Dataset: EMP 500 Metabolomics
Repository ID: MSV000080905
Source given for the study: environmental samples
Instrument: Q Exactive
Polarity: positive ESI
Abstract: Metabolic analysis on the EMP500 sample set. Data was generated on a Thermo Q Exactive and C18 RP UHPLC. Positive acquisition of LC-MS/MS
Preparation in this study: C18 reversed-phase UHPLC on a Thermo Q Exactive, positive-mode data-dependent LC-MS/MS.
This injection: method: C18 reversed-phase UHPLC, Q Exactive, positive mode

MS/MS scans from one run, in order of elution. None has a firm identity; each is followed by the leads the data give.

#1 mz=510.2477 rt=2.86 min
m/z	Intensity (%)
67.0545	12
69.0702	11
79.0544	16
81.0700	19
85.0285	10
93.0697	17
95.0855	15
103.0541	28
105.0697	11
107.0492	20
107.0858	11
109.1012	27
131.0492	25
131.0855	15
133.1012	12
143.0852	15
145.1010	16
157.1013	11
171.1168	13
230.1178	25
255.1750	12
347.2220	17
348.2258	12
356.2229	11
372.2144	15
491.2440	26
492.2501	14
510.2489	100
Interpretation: Small ions: 171.1168 C13H15+, 157.1013 C12H13+, 145.1010 C11H13+, 143.0852 C11H11+, 133.1012 C10H13+, 131.0855 C10H11+, 109.1012 C8H13+, 107.0858 C8H11+, 105.0697 C8H9+, 103.0541 C8H7+, 95.0855 C7H11+, 93.0697 C7H9+, 85.0285 C4H5O2+, 81.0700 C6H9+, 79.0544 C6H7+, 69.0702 C5H9+, 67.0545 C5H7+.

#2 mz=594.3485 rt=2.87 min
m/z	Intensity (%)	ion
57.0339	10	C3H5O+
67.0546	20	C5H7+
79.0544	11	C6H7+
81.0701	8	C6H9+
93.0699	13	C7H9+
95.0491	8	C6H7O+
103.0390	27	C4H7O3+
105.0698	9	C8H9+
107.0855	17	C8H11+
109.1012	9	C8H13+
113.0597	17	C6H9O2+
119.0856	8	C9H11+
135.0804	34	C9H11O+
145.1010	9	C11H13+
147.1168	12	C11H15+
153.0910	27	C9H13O2+
159.1170	11	C12H15+
171.1169	12	C13H15+
187.0965	49	C9H15O4+
205.1073	10	C9H17O5+
227.1279	100	C12H19O4+
227.1776	10
237.1639	11	C18H21+
255.1741	19	C18H23O+
273.1844	11	C18H25O2+
347.2217	36
371.1701	16
379.2483	9
Interpretation: Ion formula probably C28H52NO12+. This scan alone may not settle the call.

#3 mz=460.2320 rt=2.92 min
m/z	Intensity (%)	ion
81.0700	30	C6H9+
83.0492	21	C5H7O+
95.0855	23	C7H11+
105.0699	13	C8H9+
109.1012	42	C8H13+
123.0804	24	C8H11O+
131.0853	15	C10H11+
143.0855	15	C11H11+
145.1013	17	C11H13+
171.1031	19
172.1123	15	C12H14N+
182.0958	13	C13H12N+
210.0762	12	C10H12NO4+
256.1328	12	C16H18NO2+
260.0916	23	C14H14NO4+
285.1230	20
302.1377	100	C17H20NO4+
303.1431	22
318.1325	25	C17H20NO5+
320.1488	15	C17H22NO5+
358.1653	15	C20H24NO5+
386.1610	12	C21H24NO6+ (C4H10O lost)
396.2169	13	C24H30NO4+ (CH2O2 + H2O lost)
401.1928	21
404.1705	24	C21H26NO7+ (C4H8 lost)
442.2222	67	C25H32NO6+ (H2O lost)
443.2217	14
460.2303	58	C25H34NO7+ (precursor)
Interpretation: Ion formula probably C25H34NO7+.

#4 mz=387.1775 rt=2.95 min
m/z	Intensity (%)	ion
109.1013	3
179.0679	7	C8H12NaO3+
213.0887	5	C12H14NaO2+
214.0961	4
244.1328	2
270.2213	5
315.2189	19
316.2223	7
353.1730	4
354.2428	5
355.1517	100	C19H24NaO5+ (CH4O lost)
356.1551	10
369.1671	4	C20H26NaO5+ (H2O lost)
387.1773	29	C20H28NaO6+ (precursor)
Interpretation: Ion C20H28NaO6+, likely [M+Na]+ of C20H28O6; structure open.

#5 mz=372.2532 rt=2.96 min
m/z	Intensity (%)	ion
81.0716	4
89.0614	5
93.0716	4
95.0873	3
105.0716	4
107.0873	4
109.1030	3
119.0876	2
131.0874	5
133.0878	3
138.0550	5	C7H8NO2+
143.0858	4
145.1017	4	C11H13+
147.1189	2
152.0725	3
155.0872	3
157.1017	6	C12H13+
183.1188	3
190.0865	4
230.1192	3
231.1250	3
232.1329	15	C14H18NO2+
340.2272	100	C22H30NO2+ (CH4O lost)
341.2306	12
353.1725	24
354.1747	17
355.1885	9
372.2531	48	C23H34NO3+ (precursor)
Interpretation: Ion formula probably C23H34NO3+. This scan alone may not settle the call.

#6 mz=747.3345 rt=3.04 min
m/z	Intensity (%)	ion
70.0655	3
109.1011	3
133.1010	3
143.0853	2
145.1008	2
157.1010	2
161.0961	3
173.0957	5	C12H13O+
183.1167	2
189.0909	3
239.1803	2
313.1805	7	C20H25O3+
331.1889	5
347.1880	2
349.1416	2
367.1516	32	C20H24NaO5+
369.1671	8	C20H26NaO5+
371.1845	10
385.1623	100	C20H26NaO6+
386.1677	9
399.1783	17
Interpretation: Ion formula probably C40H52NaO12+.

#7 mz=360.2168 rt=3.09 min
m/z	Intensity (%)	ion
69.0702	35	C5H9+
81.0700	48	C6H9+
85.0649	32	C5H9O+
93.0699	61	C7H9+
95.0855	58	C7H11+
105.0699	43	C8H9+
123.0804	33	C8H11O+
125.0962	31	C8H13O+
131.0856	100	C10H11+
143.0856	68	C11H11+
145.1012	56	C11H13+
155.0856	39	C12H11+
157.1013	35	C12H13+
159.0805	58	C11H11O+
160.0883	31	C11H12O+•
169.1013	48	C13H13+
171.0804	31	C12H11O+
171.1168	56	C13H15+
181.1012	83	C14H13+
183.1169	44	C14H15+
195.1170	53	C15H15+
199.1118	35	C14H15O+
209.0964	32
237.1639	41	C18H21+
265.1587	39	C19H21O+ (C2H9NO3 lost)
283.1685	49	C19H23O2+ (C2H7NO2 lost)
297.1484	37	C19H21O3+ (C2H9NO lost)
325.1434	64
Interpretation: Ion formula probably C21H30NO4+.

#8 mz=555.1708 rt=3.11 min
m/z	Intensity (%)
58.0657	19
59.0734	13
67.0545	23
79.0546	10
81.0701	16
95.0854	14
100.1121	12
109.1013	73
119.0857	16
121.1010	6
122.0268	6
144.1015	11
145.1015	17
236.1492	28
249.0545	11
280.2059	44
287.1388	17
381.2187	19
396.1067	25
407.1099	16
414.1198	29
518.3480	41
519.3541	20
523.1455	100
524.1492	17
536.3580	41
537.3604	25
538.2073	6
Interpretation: Losses from the precursor: CH4O to 523.1455. Small ions: 145.1015 C11H13+, 121.1010 C9H13+, 119.0857 C9H11+, 109.1013 C8H13+, 100.1121 C6H14N+, 95.0854 C7H11+, 81.0701 C6H9+, 79.0546 C6H7+, 67.0545 C5H7+, 58.0657 C3H8N+.

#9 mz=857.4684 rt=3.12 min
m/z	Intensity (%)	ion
171.1043	4
172.1117	3
182.0957	2
184.1120	7	C13H14N+
224.1069	2
226.1234	2
228.1016	5	C14H14NO2+
241.1341	3
243.1492	8	C15H19N2O+
247.1076	3
270.1120	11	C16H16NO3+
287.1386	100	C16H19N2O3+
288.1435	8
289.1544	6	C16H21N2O3+
373.1767	3
411.2276	7
429.2387	43
430.2406	5
Interpretation: Ion formula probably C44H61N10O8+. Another ion of the same compound would help confirm this.

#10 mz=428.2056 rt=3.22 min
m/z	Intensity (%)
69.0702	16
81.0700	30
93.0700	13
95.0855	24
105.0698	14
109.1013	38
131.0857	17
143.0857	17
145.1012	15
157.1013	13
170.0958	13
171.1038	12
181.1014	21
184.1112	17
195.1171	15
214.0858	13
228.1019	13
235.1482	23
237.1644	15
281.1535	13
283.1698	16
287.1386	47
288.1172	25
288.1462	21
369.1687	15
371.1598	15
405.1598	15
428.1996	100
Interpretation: Small ions: 170.0958 C12H12N+, 157.1013 C12H13+, 145.1012 C11H13+, 143.0857 C11H11+, 131.0857 C10H11+, 109.1013 C8H13+, 105.0698 C8H9+, 95.0855 C7H11+, 93.0700 C7H9+, 81.0700 C6H9+, 69.0702 C5H9+.

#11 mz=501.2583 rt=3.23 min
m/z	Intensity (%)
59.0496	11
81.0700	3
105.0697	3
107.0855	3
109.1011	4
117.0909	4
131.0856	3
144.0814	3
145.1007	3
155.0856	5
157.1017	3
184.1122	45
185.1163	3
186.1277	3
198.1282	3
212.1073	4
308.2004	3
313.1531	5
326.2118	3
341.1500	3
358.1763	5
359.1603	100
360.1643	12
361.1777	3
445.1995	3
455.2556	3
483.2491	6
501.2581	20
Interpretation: Tentative formulas, best first: C27H37N2O7+ (score 0.89, explains 94%). If right, neutral C27H36N2O7, [M+H]+. If C27H37N2O7+: fragment formulas: 483.2491 C27H35N2O6+, 359.1603 C19H23N2O5+, 313.1531 C18H21N2O3+, 212.1073 C14H14NO+, 184.1122 C13H14N+, 155.0856 C12H11+, 117.0909 C6H13O2+, 59.0496 C3H7O+.

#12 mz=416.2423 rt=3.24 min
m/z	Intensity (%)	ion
67.0546	8	C5H7+
69.0702	27	C5H9+
81.0701	14	C6H9+
93.0700	12	C7H9+
95.0856	16	C7H11+
105.0699	8	C8H9+
107.0856	13	C8H11+
109.1012	39	C8H13+
131.0855	9	C10H11+
143.0857	8	C11H11+
145.1012	11	C11H13+
157.1011	8	C12H13+
185.1325	8	C14H17+
195.1169	9	C15H15+
236.0916	7	C12H14NO4+
248.0916	7	C13H14NO4+
250.1071	7	C13H16NO4+
260.0911	7	C14H14NO4+
262.1071	8	C14H16NO4+
269.1892	8	C19H25O+
337.1772	31
338.1799	16
355.1878	9
360.1788	8	C20H26NO5+ (C4H8 lost)
388.2487	19	C23H34NO4+ (CO lost)
397.1983	55
398.1951	28
416.2451	100	C24H34NO5+ (precursor)
Interpretation: Ion formula C24H34NO5+; adduct and structure open. Another ion of the same compound would help confirm this.

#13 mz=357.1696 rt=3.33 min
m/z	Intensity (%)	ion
67.0546	57	C5H7+
69.0702	56	C5H9+
81.0701	71	C6H9+
91.0543	48	C7H7+
93.0699	82	C7H9+
95.0856	81	C7H11+
105.0699	74	C8H9+
107.0856	59	C8H11+
109.1013	66	C8H13+
113.0597	46	C6H9O2+
119.0856	80	C9H11+
129.0699	57	C10H9+
131.0854	100	C10H11+
133.1010	72	C10H13+
143.0855	49	C11H11+
145.1011	50	C11H13+
147.1169	58	C11H15+
151.0755	97	C9H11O2+
157.0649	46	C11H9O+
159.1170	49	C12H15+
161.1322	48	C12H17+
204.1023	50
223.1483	69	C17H19+
233.1328	72	C18H17+
241.1952	60	C18H25+
251.1431	99	C18H19O+
279.1358	70
297.1494	97	C19H21O3+ (C2H4O2 lost)
Interpretation: Ion formula probably C21H25O5+.

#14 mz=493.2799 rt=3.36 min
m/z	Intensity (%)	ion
67.0546	47	C5H7+
81.0701	55	C6H9+
85.0285	57	C4H5O2+
91.0542	59	C7H7+
93.0699	45	C7H9+
95.0855	48	C7H11+
101.0710	100
105.0700	53	C8H9+
107.0855	36	C8H11+
109.1012	83	C8H13+
117.0699	51	C9H9+
119.0856	53	C9H11+
129.0547	38	C6H9O3+
131.0856	70	C10H11+
133.1013	61	C10H13+
143.0857	44	C11H11+
145.1011	71	C11H13+
157.1013	50	C12H13+
159.1169	70	C12H15+
169.1010	39	C13H13+
171.1171	37	C13H15+
173.1326	61	C13H17+
183.1169	47	C14H15+
239.1794	66	C18H23+
257.1898	38	C18H25O+
302.1384	36
331.2261	48	C21H31O3+
444.2365	38
Interpretation: Ion formula C27H41O8+; adduct and structure open.

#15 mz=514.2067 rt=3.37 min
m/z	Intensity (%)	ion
58.0655	11
100.1121	11
105.0699	12	C8H9+
131.0854	9	C10H11+
133.1013	10	C10H13+
143.0857	11	C11H11+
145.1010	14	C11H13+
161.0962	15	C11H13O+
173.0964	8	C12H13O+
189.0910	97	C12H13O2+
231.0654	17	C13H11O4+
236.1493	19	C10H22NO5+
237.1529	9
245.0803	13	C14H13O4+
273.0756	11	C15H13O5+
345.1486	13	C23H21O3+
372.1911	9
373.1445	11	C24H21O4+
387.1592	9	C25H23O4+
401.1383	26	C25H21O5+
415.1541	14	C26H23O5+ (CH9NO4 lost)
433.1640	13	C26H25O6+ (CH7NO3 lost)
447.1438	11	C26H23O7+ (CH9NO2 lost)
461.1602	12	C27H25O7+ (2 H2O + NH3 lost)
479.1711	10	C27H27O8+ (H2O + NH3 lost)
495.3510	100
496.3570	45
497.1808	10	C27H29O9+ (NH3 lost)
Interpretation: Ion C27H32NO9+, likely [M+NH4]+ of C27H28O9; structure open.

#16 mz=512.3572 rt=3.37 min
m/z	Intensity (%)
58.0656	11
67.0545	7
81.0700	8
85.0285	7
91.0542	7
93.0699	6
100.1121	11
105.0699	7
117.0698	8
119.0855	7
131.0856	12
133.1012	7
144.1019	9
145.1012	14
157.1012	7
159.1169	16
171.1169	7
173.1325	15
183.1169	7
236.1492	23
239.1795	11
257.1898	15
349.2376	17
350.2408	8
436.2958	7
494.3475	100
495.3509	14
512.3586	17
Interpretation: Losses from the precursor: H2O to 494.3475. Tentative formulas, best first: C28H50NO7+ (score 0.82, explains 91%); C26H51NNaO7+ (score 0.15, explains 94%). If right, neutral C28H49NO7, [M+H]+. If C28H50NO7+: fragments: 494.3475 C28H48NO6+, 349.2376 C21H33O4+, 257.1898 C18H25O+, 239.1795 C18H23+, 236.1492 C10H22NO5+, 183.1169 C14H15+, 173.1325 C13H17+, 171.1169 C13H15+, 159.1169 C12H15+, 157.1012 C12H13+, 145.1012 C11H13+, 144.1019 C7H14NO2+, 133.1012 C10H13+, 131.0856 C10H11+, 119.0855 C9H11+, 117.0698 C9H9+, 105.0699 C8H9+, 100.1121 C6H14N+, 93.0699 C7H9+, 91.0542 C7H7+, 85.0285 C4H5O2+, 81.0700 C6H9+, 67.0545 C5H7+, 58.0656 C3H8N+.

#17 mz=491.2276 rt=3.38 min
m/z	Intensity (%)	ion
81.0700	17	C6H9+
83.0493	25	C5H7O+
95.0855	13	C7H11+
107.0855	13	C8H11+
109.1012	16	C8H13+
131.0855	20	C10H11+
133.1011	17	C10H13+
143.0854	24	C11H11+
145.1011	39	C11H13+
147.0440	12	C9H7O2+
157.1012	15	C12H13+
171.1166	12	C13H15+
173.0960	18	C12H13O+
183.1168	13	C14H15+
185.1325	16	C14H17+
195.1168	21	C15H15+
209.1325	13	C16H17+
213.1271	12	C15H17O+
251.1793	21	C19H23+
269.1895	21	C19H25O+
297.1840	21	C20H25O2+
315.1953	25	C20H27O3+
393.2063	13	C25H29O4+ (CH6O5 lost)
411.2165	18	C25H31O5+ (CH4O4 lost)
429.2272	15	C25H33O6+ (CH2O3 lost)
473.2168	100	C26H33O8+ (H2O lost)
474.2199	15
491.2268	34	C26H35O9+ (precursor)
Interpretation: Ion formula probably C26H35O9+.

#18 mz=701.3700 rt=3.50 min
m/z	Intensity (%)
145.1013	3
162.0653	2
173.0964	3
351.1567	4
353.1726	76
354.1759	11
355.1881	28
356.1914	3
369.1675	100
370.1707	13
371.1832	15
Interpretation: Tentative formulas, best first: C30H57N2O16+ (score 0.28, explains 95%).

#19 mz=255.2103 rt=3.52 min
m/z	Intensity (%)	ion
69.0692	4	C5H9+
81.0690	3	C6H9+
83.0846	3	C6H11+
93.0688	3
95.0855	5	C7H11+
105.0699	4	C8H9+
107.0855	5	C8H11+
119.0855	5	C9H11+
131.0855	6	C10H11+
133.1011	4	C10H13+
143.0855	8	C11H11+
145.1011	7	C11H13+
147.1168	5	C11H15+
157.1012	8	C12H13+ (C7H14 lost)
159.1168	6	C12H15+ (C7H12 lost)
161.1324	4	C12H17+ (C7H10 lost)
171.1168	7	C13H15+ (C6H12 lost)
173.1325	5	C13H17+ (C6H10 lost)
185.1324	16	C14H17+ (C5H10 lost)
194.0773	4
199.1480	22	C15H19+ (C4H8 lost)
203.0826	7
209.1324	4
212.0881	11
213.1637	6	C16H21+ (C3H6 lost)
221.0936	7
227.1434	3
255.2105	100	C19H27+ (precursor)
Interpretation: Ion formula probably C19H27+.
